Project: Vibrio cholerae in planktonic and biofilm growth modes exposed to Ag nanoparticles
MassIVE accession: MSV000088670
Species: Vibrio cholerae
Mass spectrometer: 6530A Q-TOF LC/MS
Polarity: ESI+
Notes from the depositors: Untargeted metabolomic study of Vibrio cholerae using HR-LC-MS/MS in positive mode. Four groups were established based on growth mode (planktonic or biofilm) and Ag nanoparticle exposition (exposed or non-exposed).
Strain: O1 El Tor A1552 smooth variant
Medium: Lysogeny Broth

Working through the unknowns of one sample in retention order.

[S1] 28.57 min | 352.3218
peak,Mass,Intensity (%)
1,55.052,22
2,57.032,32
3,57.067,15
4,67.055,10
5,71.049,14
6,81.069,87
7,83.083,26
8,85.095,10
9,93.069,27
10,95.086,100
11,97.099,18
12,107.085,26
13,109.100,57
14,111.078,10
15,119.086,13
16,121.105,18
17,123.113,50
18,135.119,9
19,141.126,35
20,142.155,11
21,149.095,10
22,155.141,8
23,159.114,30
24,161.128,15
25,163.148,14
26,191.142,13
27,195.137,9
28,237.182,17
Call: Peaks explained: 95.086 C7H11+, 81.069 C6H9+. The ion is C22H42NO2+. Some main peaks are unassigned, so the spectrum may be mixed.

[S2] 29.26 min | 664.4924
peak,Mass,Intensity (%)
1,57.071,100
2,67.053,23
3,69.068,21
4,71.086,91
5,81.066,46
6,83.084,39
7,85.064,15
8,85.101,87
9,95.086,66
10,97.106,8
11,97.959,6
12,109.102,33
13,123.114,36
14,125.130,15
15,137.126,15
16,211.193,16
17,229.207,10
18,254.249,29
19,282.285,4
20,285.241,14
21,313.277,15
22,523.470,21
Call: Precursor loses C2H8NO4P to 523.470. By mass alone: 85.064 C5H9O+, 71.086 C5H11+. No confident formula. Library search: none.

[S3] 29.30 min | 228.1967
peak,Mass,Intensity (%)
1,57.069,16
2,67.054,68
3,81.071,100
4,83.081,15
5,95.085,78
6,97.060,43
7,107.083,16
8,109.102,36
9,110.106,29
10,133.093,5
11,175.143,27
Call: Best ion formula, uncertain: C13H26NO2+. The call may need more than this one scan.

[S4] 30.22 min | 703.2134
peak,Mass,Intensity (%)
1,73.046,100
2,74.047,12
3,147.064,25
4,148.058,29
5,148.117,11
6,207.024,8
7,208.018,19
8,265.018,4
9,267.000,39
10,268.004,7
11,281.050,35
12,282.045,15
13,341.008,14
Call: Reads as siloxane background ion. Confidence 0.95.
